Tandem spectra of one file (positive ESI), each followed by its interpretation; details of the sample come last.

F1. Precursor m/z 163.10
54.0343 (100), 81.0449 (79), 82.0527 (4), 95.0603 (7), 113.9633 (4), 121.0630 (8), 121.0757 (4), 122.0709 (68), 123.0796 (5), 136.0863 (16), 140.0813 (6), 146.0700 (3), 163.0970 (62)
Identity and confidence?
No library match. No confident formula. Fragments with one fitting formula: 54.0343 C3H4N+. tR 49 s.

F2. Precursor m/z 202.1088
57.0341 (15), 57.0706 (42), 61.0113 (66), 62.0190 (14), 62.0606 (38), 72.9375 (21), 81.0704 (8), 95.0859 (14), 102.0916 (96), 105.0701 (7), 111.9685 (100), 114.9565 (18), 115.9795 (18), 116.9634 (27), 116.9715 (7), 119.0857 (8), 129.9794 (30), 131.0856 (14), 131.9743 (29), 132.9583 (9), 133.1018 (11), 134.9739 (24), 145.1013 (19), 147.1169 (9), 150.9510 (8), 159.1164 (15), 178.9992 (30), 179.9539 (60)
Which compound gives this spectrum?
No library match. No confident formula. Fragments with one fitting formula: 145.1013 C11H13+, 133.1018 C10H13+, 131.0856 C10H11+, 102.0916 C5H12NO+, 95.0859 C7H11+, 81.0704 C6H9+, 62.0606 C2H8NO+. tR 50 s.

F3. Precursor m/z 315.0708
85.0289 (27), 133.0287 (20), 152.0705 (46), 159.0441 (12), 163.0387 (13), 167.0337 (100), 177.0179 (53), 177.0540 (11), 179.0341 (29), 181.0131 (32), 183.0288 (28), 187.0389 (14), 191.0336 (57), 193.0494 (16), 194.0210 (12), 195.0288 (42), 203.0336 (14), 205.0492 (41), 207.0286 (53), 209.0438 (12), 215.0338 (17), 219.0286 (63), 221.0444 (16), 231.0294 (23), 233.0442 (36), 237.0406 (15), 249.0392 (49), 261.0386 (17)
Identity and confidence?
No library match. No confident formula. Fragments with one fitting formula: 152.0705 C8H10NO2+, 85.0289 C4H5O2+. tR 51 s.

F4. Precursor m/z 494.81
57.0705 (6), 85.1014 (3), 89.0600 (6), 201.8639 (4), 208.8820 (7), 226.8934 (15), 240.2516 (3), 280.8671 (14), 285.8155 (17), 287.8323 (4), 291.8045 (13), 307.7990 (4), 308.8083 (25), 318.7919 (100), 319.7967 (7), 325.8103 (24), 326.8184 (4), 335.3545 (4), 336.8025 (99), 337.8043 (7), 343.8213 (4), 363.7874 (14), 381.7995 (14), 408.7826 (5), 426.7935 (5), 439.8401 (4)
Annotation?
Reads as inorganic or metal-containing ion. (p = 0.80). tR 50 s.

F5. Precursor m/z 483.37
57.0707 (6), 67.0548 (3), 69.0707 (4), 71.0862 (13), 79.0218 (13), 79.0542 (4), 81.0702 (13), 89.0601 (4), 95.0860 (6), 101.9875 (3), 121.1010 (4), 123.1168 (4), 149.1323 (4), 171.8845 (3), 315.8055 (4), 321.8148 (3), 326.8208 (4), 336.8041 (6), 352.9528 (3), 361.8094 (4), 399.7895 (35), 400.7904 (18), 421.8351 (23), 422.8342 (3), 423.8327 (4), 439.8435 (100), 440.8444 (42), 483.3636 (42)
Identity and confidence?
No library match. No confident formula. Fragments with one fitting formula: 95.0860 C7H11+, 81.0702 C6H9+. tR 50 s.

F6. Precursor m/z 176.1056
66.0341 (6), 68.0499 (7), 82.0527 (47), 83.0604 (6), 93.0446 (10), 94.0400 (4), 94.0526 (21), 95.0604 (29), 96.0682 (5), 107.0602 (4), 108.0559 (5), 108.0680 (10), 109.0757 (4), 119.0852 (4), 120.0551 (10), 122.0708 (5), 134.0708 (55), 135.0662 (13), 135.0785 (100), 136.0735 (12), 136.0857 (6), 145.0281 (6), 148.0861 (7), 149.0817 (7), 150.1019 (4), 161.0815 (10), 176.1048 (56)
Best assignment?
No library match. No confident formula. Fragments with one fitting formula: 161.0815 C7H13O4+, 108.0559 C5H6N3+, 68.0499 C4H6N+, 66.0341 C4H4N+. tR 49 s.

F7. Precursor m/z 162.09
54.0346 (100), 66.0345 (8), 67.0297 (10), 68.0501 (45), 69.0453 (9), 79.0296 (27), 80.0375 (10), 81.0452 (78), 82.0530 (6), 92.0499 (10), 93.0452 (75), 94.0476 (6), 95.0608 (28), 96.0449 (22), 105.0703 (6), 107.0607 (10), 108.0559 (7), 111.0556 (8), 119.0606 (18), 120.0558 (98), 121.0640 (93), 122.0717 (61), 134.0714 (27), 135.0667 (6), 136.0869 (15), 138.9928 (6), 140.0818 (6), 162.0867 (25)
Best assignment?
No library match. No confident formula. Fragments with one fitting formula: 135.0667 C6H7N4+, 134.0714 C7H8N3+, 122.0717 C6H8N3+, 120.0558 C6H6N3+, 119.0606 C7H7N2+, 108.0559 C5H6N3+, 107.0607 C6H7N2+, 105.0703 C8H9+, 96.0449 C5H6NO+, 95.0608 C5H7N2+, 93.0452 C5H5N2+, 92.0499 C6H6N+. tR 49 s.

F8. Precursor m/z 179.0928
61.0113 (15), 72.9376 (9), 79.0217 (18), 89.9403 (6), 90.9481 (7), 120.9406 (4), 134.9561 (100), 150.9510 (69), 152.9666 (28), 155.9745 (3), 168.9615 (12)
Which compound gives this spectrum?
Reads as inorganic or metal-containing ion. (p = 0.80). tR 50 s.

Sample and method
Source: Euphorbiaceae
Acquired on: Q-Exactive Plus
Preparation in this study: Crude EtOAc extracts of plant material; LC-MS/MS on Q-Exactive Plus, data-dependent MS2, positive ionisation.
Setting: New Caledonia
Material: plant crude extract
Extract: ethyl acetate
Method: Q-Exactive Plus, ddMS2, positive mode
Data set: New Caledonian Euphorbiaceae part2
